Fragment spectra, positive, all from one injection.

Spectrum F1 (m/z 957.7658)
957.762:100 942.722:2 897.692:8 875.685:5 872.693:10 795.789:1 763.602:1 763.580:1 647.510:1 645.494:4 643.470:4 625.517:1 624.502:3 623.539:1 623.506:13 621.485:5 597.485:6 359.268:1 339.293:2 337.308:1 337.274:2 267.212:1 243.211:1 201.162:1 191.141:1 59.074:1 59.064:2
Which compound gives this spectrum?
Ion formula probably C61H101N2O6+. Another ion of the same compound would help confirm this. (p = 0.61). RT 9.7 min.
Peak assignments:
- 957.762 precursor
- 897.692 C59H93O6+ (loss of C2H8N2)
- 875.685 C55H91N2O6+ (loss of C6H10)
- 872.693 C60H90NO3+ (loss of CH11NO3)
- 763.602 C48H79N2O5+
- 645.494 C39H67NO6+•
- 359.268 C22H35N2O2+
- 339.293 C24H37N+•
- 337.274 C21H37O3+
- 267.212 C20H27+
- 243.211 C18H27+

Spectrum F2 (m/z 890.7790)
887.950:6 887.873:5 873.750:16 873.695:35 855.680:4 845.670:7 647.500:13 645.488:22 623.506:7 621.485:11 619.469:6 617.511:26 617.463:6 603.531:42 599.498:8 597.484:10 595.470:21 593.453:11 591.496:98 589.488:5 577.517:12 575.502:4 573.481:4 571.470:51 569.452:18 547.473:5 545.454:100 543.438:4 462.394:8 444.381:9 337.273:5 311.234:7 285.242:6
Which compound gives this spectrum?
Ion formula C55H104NO7+; adduct and structure open. A better scan would help confirm this. RT 9.6 min.

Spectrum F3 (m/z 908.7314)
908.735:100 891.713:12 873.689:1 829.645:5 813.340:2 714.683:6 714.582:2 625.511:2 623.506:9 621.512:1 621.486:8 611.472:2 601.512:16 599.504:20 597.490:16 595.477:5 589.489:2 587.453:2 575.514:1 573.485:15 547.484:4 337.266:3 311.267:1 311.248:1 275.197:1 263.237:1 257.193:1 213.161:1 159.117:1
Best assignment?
Likely formula C57H94O7 ([M+NH4]+, ion C57H98NO7+). Class: Glycerolipids. A better scan would help confirm this. (p = 0.91). RT 9.4 min.
Peak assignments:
- 908.735 precursor
- 714.582 C45H78O6+•
- 623.506 C41H67O4+
- 621.486 C41H65O4+
- 599.504 C39H67O4+
- 597.490 C39H65O4+
- 587.453 C36H61NO5+•
- 573.485 C37H65O4+
- 547.484 C39H63O+
- 159.117 C12H15+

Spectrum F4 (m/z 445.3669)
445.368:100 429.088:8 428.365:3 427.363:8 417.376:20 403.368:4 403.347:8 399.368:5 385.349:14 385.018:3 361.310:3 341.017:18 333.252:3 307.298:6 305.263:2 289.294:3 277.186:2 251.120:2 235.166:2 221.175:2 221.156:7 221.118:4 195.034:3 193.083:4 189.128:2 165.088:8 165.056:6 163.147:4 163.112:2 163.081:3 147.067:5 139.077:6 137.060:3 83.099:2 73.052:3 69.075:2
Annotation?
Ion formula probably C29H49O3+. RT 9.8 min.

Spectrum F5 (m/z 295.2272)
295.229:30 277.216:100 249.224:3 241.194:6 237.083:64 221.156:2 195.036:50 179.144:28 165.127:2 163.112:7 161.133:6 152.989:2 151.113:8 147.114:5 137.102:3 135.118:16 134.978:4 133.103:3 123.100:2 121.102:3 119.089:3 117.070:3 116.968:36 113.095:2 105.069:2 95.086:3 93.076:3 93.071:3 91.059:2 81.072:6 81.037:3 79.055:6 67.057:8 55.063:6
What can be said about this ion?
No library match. No formula scored well. Precursor loses H2O to 277.216. Low-mass fragments fit 163.112 C11H15O+, 161.133 C12H17+, 135.118 C10H15+. RT 9.4 min.

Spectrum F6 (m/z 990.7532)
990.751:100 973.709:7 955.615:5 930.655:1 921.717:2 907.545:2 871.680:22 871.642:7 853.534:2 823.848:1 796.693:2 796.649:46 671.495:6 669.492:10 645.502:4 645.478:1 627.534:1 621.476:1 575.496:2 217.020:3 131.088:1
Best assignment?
Ion formula probably C65H100NO6+. Class: Glycerolipids. (p = 0.76). RT 9.7 min.
Peak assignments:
- 990.751 precursor
- 871.680 C57H91O6+
- 796.649 C50H86NO6+
- 669.492 C48H63NO+•
- 645.502 C47H65O+

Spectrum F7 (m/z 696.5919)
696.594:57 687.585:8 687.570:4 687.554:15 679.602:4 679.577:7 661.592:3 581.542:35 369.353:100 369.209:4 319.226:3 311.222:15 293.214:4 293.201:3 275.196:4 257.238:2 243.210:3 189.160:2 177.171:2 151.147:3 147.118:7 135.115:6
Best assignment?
Likely formula C45H74O4 ([M+NH4]+, ion C45H78NO4+). Class: Steroids and steroid derivatives. A better scan would help confirm this. (p = 0.86). RT 9.3 min.
Peak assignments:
- 696.594 precursor
- 369.353 C27H45+
- 311.222 C18H31O4+

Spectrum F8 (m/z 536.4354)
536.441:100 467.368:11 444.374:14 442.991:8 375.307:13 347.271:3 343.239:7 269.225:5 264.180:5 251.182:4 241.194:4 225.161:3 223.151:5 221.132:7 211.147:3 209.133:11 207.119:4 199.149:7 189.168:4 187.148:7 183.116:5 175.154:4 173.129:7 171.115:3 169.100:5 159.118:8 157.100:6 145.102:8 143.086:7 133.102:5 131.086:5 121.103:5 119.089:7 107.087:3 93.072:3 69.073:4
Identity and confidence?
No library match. No formula scored well. Low-mass fragments fit 169.100 C13H13+, 159.118 C12H15+, 143.086 C11H11+, 131.086 C10H11+. RT 9.6 min.

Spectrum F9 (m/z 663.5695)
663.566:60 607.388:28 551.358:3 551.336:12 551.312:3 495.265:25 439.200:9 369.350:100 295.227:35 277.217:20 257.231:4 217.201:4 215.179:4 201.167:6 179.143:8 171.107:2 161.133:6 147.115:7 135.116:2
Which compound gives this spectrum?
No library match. Tentative formulas, best first: C45H75O3+ 0.49. Low-mass fragments fit 161.133 C12H17+. RT 9.4 min.

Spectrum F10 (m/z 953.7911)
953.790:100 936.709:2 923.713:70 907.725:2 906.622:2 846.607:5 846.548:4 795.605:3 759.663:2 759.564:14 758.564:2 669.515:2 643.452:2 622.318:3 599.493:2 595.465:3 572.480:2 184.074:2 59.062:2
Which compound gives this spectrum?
Ion formula C59H105N2O7+; adduct and structure open. Another ion of the same compound would help confirm this. RT 9.8 min.

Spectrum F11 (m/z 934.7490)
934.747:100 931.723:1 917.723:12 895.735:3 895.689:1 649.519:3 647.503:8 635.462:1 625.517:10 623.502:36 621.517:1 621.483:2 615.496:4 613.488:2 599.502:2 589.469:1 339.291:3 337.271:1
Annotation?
Likely formula C59H96O7 ([M+NH4]+, ion C59H100NO7+). Class: Glycerolipids. (p = 0.88). RT 9.5 min.
Peak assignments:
- 934.747 precursor
- 917.723 C59H97O7+ (loss of NH3)
- 895.735 C57H99O7+ (loss of C2HN)
- 649.519 C43H69O4+
- 647.503 C43H67O4+
- 625.517 C41H69O4+
- 623.502 C41H67O4+
- 615.496 C39H67O5+
- 599.502 C39H67O4+
- 339.291 C21H39O3+

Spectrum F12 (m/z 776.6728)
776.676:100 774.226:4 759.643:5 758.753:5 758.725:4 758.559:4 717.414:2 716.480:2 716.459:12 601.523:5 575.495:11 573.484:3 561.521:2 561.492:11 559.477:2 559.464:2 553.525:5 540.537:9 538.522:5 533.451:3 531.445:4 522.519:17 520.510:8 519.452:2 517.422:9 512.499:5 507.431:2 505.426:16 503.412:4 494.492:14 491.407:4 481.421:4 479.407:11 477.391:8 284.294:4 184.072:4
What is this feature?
Ion formula probably C48H90NO6+. RT 9.5 min.

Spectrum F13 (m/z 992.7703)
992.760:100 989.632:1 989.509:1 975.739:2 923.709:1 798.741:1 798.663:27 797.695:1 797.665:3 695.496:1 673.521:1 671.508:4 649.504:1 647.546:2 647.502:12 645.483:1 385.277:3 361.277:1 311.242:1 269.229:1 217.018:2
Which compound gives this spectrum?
Ion formula probably C65H102NO6+. (p = 0.81). RT 9.8 min.
Peak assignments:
- 992.760 precursor
- 975.739 C65H99O6+ (loss of NH3)
- 798.663 C50H88NO6+
- 797.665 C51H89O6+
- 671.508 C48H65NO+•
- 647.502 C43H67O4+
- 385.277 C28H35N+•

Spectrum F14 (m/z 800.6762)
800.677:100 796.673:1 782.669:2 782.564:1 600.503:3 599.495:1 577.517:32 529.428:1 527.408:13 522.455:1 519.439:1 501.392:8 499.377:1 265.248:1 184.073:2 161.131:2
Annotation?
Ion formula probably C50H90NO6+. RT 9.6 min.
Peak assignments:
- 800.677 precursor
- 782.669 C50H88NO5+ (loss of H2O)
- 577.517 C37H69O4+
- 527.408 C34H55O4+
- 501.392 C32H53O4+

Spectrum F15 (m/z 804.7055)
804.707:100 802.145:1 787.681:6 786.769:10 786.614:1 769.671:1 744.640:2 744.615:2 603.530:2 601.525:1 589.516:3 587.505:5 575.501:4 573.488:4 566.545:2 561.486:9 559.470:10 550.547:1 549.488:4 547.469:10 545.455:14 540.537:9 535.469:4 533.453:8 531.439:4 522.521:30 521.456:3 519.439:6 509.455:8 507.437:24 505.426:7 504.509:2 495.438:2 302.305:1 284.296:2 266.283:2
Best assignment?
Ion formula C50H94NO6+; adduct and structure open. Class: Glycerolipids. (p = 0.98). RT 9.8 min.
Peak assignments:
- 804.707 precursor
- 787.681 C50H91O6+ (loss of NH3)
- 769.671 C50H89O5+ (loss of H2O + NH3)
- 589.516 C38H69O4+
- 587.505 C38H67O4+
- 575.501 C37H67O4+
- 573.488 C37H65O4+
- 561.486 C36H65O4+
- 559.470 C36H63O4+
- 549.488 C35H65O4+
- 547.469 C35H63O4+
- 545.455 C35H61O4+
- 540.537 C34H70NO3+
- 535.469 C34H63O4+
- 531.439 C34H59O4+
- 521.456 C33H61O4+
- 519.439 C33H59O4+
- 509.455 C32H61O4+
- 505.426 C32H57O4+
- 302.305 C18H40NO2+
- 284.296 C18H38NO+

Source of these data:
Sample origin: Homo sapiens
Material: plasma
Method: QTOF positive mode
Study: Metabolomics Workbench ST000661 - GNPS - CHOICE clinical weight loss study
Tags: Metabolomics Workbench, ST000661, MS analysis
